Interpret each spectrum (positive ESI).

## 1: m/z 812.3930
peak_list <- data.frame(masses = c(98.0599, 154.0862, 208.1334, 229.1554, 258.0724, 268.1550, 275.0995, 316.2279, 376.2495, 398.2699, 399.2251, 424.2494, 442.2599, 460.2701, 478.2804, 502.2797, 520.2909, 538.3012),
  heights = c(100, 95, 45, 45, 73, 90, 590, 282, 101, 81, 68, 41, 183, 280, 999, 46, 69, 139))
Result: Low-mass fragments fit 154.0862 C8H12NO2+, 98.0599 C5H8NO+. No confident formula. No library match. Retention 4.5 min.

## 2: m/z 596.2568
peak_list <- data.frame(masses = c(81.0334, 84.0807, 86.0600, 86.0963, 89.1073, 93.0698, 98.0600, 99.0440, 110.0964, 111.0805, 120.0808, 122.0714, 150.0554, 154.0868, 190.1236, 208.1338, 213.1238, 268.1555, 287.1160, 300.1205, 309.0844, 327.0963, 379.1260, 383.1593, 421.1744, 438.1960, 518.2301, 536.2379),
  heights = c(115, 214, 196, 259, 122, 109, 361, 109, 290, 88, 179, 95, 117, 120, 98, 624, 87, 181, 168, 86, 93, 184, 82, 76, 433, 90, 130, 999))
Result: Low-mass fragments fit 154.0868 C8H12NO2+, 122.0714 C6H8N3+, 120.0808 C8H10N+, 111.0805 C7H11O+, 110.0964 C7H12N+, 99.0440 C5H7O2+, 98.0600 C5H8NO+, 93.0698 C7H9+, 89.1073 C4H13N2+, 86.0963 C5H12N+, 86.0600 C4H8NO+, 84.0807 C5H10N+, 81.0334 C5H5O+. Commonly read as 120.0808 (phenylalanine immonium), 86.0963 (leucine or isoleucine immonium), 84.0807 (lysine or pipecolate immonium), though other structures fit. No confident formula. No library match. Retention 4.5 min.

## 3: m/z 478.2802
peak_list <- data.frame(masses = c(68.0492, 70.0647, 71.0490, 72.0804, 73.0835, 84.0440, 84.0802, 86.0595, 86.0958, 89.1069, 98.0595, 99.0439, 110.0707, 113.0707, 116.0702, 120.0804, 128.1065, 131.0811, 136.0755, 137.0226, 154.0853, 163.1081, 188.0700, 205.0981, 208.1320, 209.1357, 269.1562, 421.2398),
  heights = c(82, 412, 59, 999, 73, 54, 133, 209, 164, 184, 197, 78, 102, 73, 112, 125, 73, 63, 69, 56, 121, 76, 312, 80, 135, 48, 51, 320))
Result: Low-mass fragments fit 163.1081 C6H15N2O3+, 136.0755 C8H10NO+, 131.0811 C5H11N2O2+, 120.0804 C8H10N+, 116.0702 C5H10NO2+, 113.0707 C5H9N2O+, 110.0707 C5H8N3+, 99.0439 C5H7O2+, 89.1069 C4H13N2+, 86.0958 C5H12N+, 86.0595 C4H8NO+, 84.0802 C5H10N+, 84.0440 C4H6NO+, 72.0804 C4H10N+, 71.0490 C4H7O+, 70.0647 C4H8N+, 68.0492 C4H6N+. Commonly read as 86.0958 (leucine or isoleucine immonium), 70.0647 (proline immonium), though other structures fit. No confident formula. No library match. Retention 4.6 min.

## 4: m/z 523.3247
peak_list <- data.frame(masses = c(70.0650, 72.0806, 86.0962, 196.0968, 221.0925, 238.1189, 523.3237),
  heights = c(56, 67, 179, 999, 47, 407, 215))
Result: Best ion formula, uncertain: C25H43N6O6+. This ion alone may not settle the call. Retention 4.6 min.
Peak assignments: m/z 523.3237 C25H43N6O6+ (precursor); m/z 238.1189 C11H16N3O3+; m/z 221.0925 C11H13N2O3+; m/z 196.0968 C10H14NO3+; m/z 86.0962 C5H12N+; m/z 72.0806 C4H10N+; m/z 70.0650 C4H8N+

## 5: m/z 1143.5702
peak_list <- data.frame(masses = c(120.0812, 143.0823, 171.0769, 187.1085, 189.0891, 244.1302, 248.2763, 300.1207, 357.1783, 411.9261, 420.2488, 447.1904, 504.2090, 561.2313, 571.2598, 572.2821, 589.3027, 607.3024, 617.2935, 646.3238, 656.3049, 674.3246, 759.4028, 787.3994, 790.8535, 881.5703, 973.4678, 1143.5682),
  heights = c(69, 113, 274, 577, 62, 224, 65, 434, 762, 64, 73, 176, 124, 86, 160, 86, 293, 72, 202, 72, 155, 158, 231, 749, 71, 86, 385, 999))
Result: Low-mass fragments fit 171.0769 C7H11N2O3+, 120.0812 C8H10N+. No confident formula. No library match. Retention 4.5 min.

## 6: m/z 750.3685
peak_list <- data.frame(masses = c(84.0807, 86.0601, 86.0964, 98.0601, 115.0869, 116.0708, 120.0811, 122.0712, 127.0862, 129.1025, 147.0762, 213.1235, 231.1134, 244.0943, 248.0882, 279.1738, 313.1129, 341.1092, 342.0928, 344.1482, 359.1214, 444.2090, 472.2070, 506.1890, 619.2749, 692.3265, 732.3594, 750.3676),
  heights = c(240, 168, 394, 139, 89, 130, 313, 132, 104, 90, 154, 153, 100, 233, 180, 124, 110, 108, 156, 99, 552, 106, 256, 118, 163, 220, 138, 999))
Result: Low-mass fragments fit 147.0762 C5H11N2O3+, 129.1025 C6H13N2O+, 122.0712 C6H8N3+, 120.0811 C8H10N+, 116.0708 C5H10NO2+, 115.0869 C5H11N2O+, 98.0601 C5H8NO+, 86.0964 C5H12N+, 86.0601 C4H8NO+, 84.0807 C5H10N+. Commonly read as 120.0811 (phenylalanine immonium), 86.0964 (leucine or isoleucine immonium), 84.0807 (lysine or pipecolate immonium), though other structures fit. No confident formula. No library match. Retention 4.5 min.

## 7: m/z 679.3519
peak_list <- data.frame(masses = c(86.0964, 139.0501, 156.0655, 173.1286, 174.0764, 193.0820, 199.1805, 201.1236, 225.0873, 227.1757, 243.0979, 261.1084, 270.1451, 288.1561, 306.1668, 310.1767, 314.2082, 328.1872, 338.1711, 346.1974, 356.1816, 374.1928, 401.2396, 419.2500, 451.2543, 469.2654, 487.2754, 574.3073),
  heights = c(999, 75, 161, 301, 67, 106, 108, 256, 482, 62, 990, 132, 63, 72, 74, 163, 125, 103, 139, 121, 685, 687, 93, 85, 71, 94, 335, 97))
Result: Low-mass fragments fit 174.0764 C7H12NO4+, 173.1286 C8H17N2O2+, 156.0655 C7H10NO3+, 139.0501 C6H7N2O2+, 86.0964 C5H12N+. Commonly read as 86.0964 (leucine or isoleucine immonium), though other structures fit. Formula candidates: C28H51N6O13+ (100% of fragment height). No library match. Retention 4.6 min.

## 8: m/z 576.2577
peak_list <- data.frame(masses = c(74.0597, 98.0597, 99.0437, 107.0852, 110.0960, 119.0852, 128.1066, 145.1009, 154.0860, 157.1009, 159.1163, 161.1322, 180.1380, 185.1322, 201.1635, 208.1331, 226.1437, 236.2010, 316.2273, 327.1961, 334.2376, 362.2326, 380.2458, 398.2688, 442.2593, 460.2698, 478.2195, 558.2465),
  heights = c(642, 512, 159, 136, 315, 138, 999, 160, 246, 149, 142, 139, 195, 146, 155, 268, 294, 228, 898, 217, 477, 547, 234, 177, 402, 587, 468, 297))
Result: Mass differences fit H2O to 558.2465. Low-mass fragments fit 161.1322 C12H17+, 159.1163 C12H15+, 157.1009 C12H13+, 145.1009 C11H13+, 119.0852 C9H11+, 110.0960 C7H12N+, 107.0852 C8H11+, 74.0597 C3H8NO+. Formula candidates: C31H39NNaO8+ (96% of fragment height). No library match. Retention 4.6 min.

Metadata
Species: Burkholderia
Instrument: Orbitrap ID-X
Extract: XAD resin
Method: Orbitrap ID-X LC-MS/MS
Dataset: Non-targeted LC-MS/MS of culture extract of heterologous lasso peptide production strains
